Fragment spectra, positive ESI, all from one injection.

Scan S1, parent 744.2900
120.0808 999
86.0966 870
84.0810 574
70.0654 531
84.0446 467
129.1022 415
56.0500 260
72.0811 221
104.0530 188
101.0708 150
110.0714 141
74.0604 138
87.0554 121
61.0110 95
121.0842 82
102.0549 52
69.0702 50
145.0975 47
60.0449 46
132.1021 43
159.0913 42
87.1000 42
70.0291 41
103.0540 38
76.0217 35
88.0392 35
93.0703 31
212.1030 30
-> Fragments with one fitting formula: 129.1022 C6H13N2O+, 120.0808 C8H10N+, 110.0714 C5H8N3+, 102.0549 C4H8NO2+, 101.0708 C4H9N2O+, 87.0554 C3H7N2O+, 86.0966 C5H12N+, 84.0810 C5H10N+, 84.0446 C4H6NO+, 74.0604 C3H8NO+, 72.0811 C4H10N+, 70.0654 C4H8N+, 69.0702 C5H9+, 56.0500 C3H6N+. Often a marker: 120.0808 (phenylalanine immonium), 86.0966 (leucine or isoleucine immonium), 84.0810 (lysine or pipecolate immonium); isomers are possible. Eluted at 4.1 min.

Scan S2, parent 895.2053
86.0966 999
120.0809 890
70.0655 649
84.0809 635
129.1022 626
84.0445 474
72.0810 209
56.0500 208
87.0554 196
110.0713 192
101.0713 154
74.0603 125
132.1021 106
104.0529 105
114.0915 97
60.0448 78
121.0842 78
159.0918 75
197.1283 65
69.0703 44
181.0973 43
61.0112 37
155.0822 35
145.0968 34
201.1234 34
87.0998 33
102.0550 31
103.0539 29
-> Fragments with one fitting formula: 159.0918 C10H11N2+, 132.1021 C6H14NO2+, 129.1022 C6H13N2O+, 120.0809 C8H10N+, 114.0915 C6H12NO+, 110.0713 C5H8N3+, 101.0713 C4H9N2O+, 87.0554 C3H7N2O+, 86.0966 C5H12N+, 84.0809 C5H10N+, 84.0445 C4H6NO+, 74.0603 C3H8NO+, 72.0810 C4H10N+, 70.0655 C4H8N+, 60.0448 C2H6NO+, 56.0500 C3H6N+. Often a marker: 120.0809 (phenylalanine immonium), 110.0713 (histidine immonium), 86.0966 (leucine or isoleucine immonium); isomers are possible. Eluted at 4.1 min.

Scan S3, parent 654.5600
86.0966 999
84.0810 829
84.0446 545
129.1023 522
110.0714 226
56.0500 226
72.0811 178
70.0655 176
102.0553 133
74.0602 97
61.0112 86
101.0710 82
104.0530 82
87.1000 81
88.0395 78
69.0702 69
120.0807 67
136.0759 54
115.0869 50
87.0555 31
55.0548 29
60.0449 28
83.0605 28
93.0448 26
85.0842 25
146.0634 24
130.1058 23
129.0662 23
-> Tentative formulas, best first: C38H76N3O3S+ 0.08. Fragments with one fitting formula: 136.0759 C8H10NO+, 129.1023 C6H13N2O+, 120.0807 C8H10N+, 115.0869 C5H11N2O+, 110.0714 C5H8N3+, 102.0553 C4H8NO2+, 101.0710 C4H9N2O+, 88.0395 C3H6NO2+, 86.0966 C5H12N+, 84.0810 C5H10N+, 84.0446 C4H6NO+, 74.0602 C3H8NO+, 72.0811 C4H10N+, 70.0655 C4H8N+, 69.0702 C5H9+, 56.0500 C3H6N+. Often a marker: 110.0714 (histidine immonium), 86.0966 (leucine or isoleucine immonium), 84.0810 (lysine or pipecolate immonium); isomers are possible. Eluted at 4.4 min.

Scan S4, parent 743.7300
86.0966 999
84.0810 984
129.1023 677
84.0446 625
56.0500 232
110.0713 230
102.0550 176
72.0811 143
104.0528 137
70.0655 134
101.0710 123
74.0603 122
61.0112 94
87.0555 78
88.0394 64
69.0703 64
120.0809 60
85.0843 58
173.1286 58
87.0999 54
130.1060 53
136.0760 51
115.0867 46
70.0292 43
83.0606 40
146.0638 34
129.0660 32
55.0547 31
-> Fragments with one fitting formula: 173.1286 C8H17N2O2+, 136.0760 C8H10NO+, 129.1023 C6H13N2O+, 120.0809 C8H10N+, 110.0713 C5H8N3+, 102.0550 C4H8NO2+, 101.0710 C4H9N2O+, 88.0394 C3H6NO2+, 87.0555 C3H7N2O+, 86.0966 C5H12N+, 84.0810 C5H10N+, 84.0446 C4H6NO+, 74.0603 C3H8NO+, 72.0811 C4H10N+, 70.0655 C4H8N+, 69.0703 C5H9+, 56.0500 C3H6N+. Often a marker: 110.0713 (histidine immonium), 86.0966 (leucine or isoleucine immonium), 84.0810 (lysine or pipecolate immonium); isomers are possible. Eluted at 4.4 min.

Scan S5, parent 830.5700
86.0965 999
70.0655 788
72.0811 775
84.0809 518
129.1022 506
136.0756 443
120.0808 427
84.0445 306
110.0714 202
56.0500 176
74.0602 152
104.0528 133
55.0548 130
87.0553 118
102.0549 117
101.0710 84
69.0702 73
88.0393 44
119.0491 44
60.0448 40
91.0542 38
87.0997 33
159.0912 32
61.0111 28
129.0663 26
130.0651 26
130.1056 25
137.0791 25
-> Fragments with one fitting formula: 136.0756 C8H10NO+, 129.1022 C6H13N2O+, 120.0808 C8H10N+, 110.0714 C5H8N3+, 102.0549 C4H8NO2+, 101.0710 C4H9N2O+, 87.0553 C3H7N2O+, 86.0965 C5H12N+, 84.0809 C5H10N+, 84.0445 C4H6NO+, 74.0602 C3H8NO+, 72.0811 C4H10N+, 70.0655 C4H8N+, 69.0702 C5H9+, 56.0500 C3H6N+, 55.0548 C4H7+. Often a marker: 136.0756 (tyrosine immonium), 120.0808 (phenylalanine immonium), 110.0714 (histidine immonium); isomers are possible. Eluted at 4.5 min.

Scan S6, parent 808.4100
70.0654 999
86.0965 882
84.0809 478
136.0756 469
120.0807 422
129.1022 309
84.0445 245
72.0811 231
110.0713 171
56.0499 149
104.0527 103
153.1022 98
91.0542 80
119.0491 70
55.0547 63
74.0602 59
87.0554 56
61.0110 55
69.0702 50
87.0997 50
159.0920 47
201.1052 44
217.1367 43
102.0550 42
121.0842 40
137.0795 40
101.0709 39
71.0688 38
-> Fragments with one fitting formula: 153.1022 C8H13N2O+, 136.0756 C8H10NO+, 129.1022 C6H13N2O+, 120.0807 C8H10N+, 110.0713 C5H8N3+, 91.0542 C7H7+, 87.0554 C3H7N2O+, 86.0965 C5H12N+, 84.0809 C5H10N+, 84.0445 C4H6NO+, 74.0602 C3H8NO+, 72.0811 C4H10N+, 70.0654 C4H8N+, 69.0702 C5H9+, 56.0499 C3H6N+, 55.0547 C4H7+. Often a marker: 136.0756 (tyrosine immonium), 120.0807 (phenylalanine immonium), 110.0713 (histidine immonium); isomers are possible. Eluted at 4.5 min.

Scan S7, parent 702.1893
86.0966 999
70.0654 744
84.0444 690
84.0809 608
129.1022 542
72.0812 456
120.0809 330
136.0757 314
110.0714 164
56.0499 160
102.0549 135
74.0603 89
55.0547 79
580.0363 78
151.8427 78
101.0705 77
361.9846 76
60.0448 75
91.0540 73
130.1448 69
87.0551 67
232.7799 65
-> Fragments with one fitting formula: 136.0757 C8H10NO+, 129.1022 C6H13N2O+, 120.0809 C8H10N+, 110.0714 C5H8N3+, 102.0549 C4H8NO2+, 101.0705 C4H9N2O+, 91.0540 C7H7+, 87.0551 C3H7N2O+, 86.0966 C5H12N+, 84.0809 C5H10N+, 84.0444 C4H6NO+, 74.0603 C3H8NO+, 72.0812 C4H10N+, 70.0654 C4H8N+, 60.0448 C2H6NO+, 56.0499 C3H6N+, 55.0547 C4H7+. Often a marker: 136.0757 (tyrosine immonium), 120.0809 (phenylalanine immonium), 110.0714 (histidine immonium); isomers are possible. Eluted at 4.5 min.

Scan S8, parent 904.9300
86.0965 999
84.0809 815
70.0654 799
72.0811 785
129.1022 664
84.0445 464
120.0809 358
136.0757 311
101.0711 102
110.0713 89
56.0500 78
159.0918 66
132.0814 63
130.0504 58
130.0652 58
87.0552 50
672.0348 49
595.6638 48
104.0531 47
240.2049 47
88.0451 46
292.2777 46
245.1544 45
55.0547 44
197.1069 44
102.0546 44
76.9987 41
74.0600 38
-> Fragments with one fitting formula: 159.0918 C10H11N2+, 136.0757 C8H10NO+, 132.0814 C9H10N+, 130.0652 C9H8N+, 130.0504 C5H8NO3+, 129.1022 C6H13N2O+, 120.0809 C8H10N+, 110.0713 C5H8N3+, 101.0711 C4H9N2O+, 86.0965 C5H12N+, 84.0809 C5H10N+, 84.0445 C4H6NO+, 72.0811 C4H10N+, 70.0654 C4H8N+, 56.0500 C3H6N+. Often a marker: 136.0757 (tyrosine immonium), 120.0809 (phenylalanine immonium), 86.0965 (leucine or isoleucine immonium); isomers are possible. Eluted at 4.6 min.

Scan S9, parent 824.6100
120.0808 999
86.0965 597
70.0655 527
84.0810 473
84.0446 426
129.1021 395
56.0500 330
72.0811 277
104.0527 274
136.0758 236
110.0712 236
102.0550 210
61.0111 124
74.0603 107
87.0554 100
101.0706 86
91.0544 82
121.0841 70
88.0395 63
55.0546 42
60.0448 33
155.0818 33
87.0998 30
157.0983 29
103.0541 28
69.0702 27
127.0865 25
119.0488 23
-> Fragments with one fitting formula: 136.0758 C8H10NO+, 129.1021 C6H13N2O+, 120.0808 C8H10N+, 110.0712 C5H8N3+, 102.0550 C4H8NO2+, 101.0706 C4H9N2O+, 91.0544 C7H7+, 88.0395 C3H6NO2+, 87.0554 C3H7N2O+, 86.0965 C5H12N+, 84.0810 C5H10N+, 84.0446 C4H6NO+, 74.0603 C3H8NO+, 72.0811 C4H10N+, 70.0655 C4H8N+, 56.0500 C3H6N+. Often a marker: 136.0758 (tyrosine immonium), 120.0808 (phenylalanine immonium), 110.0712 (histidine immonium); isomers are possible. Eluted at 4.8 min.

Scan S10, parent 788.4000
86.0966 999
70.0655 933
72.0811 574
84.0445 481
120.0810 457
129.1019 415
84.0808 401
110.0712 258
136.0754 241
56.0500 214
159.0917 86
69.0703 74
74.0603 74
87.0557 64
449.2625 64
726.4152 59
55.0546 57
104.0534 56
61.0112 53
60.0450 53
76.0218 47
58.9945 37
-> Fragments with one fitting formula: 159.0917 C10H11N2+, 136.0754 C8H10NO+, 120.0810 C8H10N+, 110.0712 C5H8N3+, 87.0557 C3H7N2O+, 86.0966 C5H12N+, 84.0808 C5H10N+, 84.0445 C4H6NO+, 74.0603 C3H8NO+, 72.0811 C4H10N+, 70.0655 C4H8N+, 69.0703 C5H9+, 60.0450 C2H6NO+, 56.0500 C3H6N+, 55.0546 C4H7+. Often a marker: 136.0754 (tyrosine immonium), 120.0810 (phenylalanine immonium), 110.0712 (histidine immonium); isomers are possible. Eluted at 5.0 min.

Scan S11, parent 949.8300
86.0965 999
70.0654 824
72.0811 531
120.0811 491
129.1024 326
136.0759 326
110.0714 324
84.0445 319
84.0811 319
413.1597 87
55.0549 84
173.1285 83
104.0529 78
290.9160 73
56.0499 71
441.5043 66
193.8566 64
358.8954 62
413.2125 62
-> Fragments with one fitting formula: 173.1285 C8H17N2O2+, 136.0759 C8H10NO+, 129.1024 C6H13N2O+, 120.0811 C8H10N+, 110.0714 C5H8N3+, 86.0965 C5H12N+, 84.0811 C5H10N+, 84.0445 C4H6NO+, 72.0811 C4H10N+, 70.0654 C4H8N+, 56.0499 C3H6N+, 55.0549 C4H7+. Often a marker: 136.0759 (tyrosine immonium), 120.0811 (phenylalanine immonium), 110.0714 (histidine immonium); isomers are possible. Eluted at 5.2 min.

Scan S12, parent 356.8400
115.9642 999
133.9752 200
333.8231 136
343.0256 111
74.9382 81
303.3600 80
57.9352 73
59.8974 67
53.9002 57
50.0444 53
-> Reads as inorganic or metal-containing ion. Estimated probability 0.80. Eluted at 8.5 min.

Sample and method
Source: Mus musculus
Mass spectrometer: Q Exactive
Method: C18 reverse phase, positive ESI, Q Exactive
Extract: methanol-water (1:1)
Material: bladder
Sex: female
Title: ABX 3D Mouse Plates 17-21
Tags: Antibiotics, mouse models
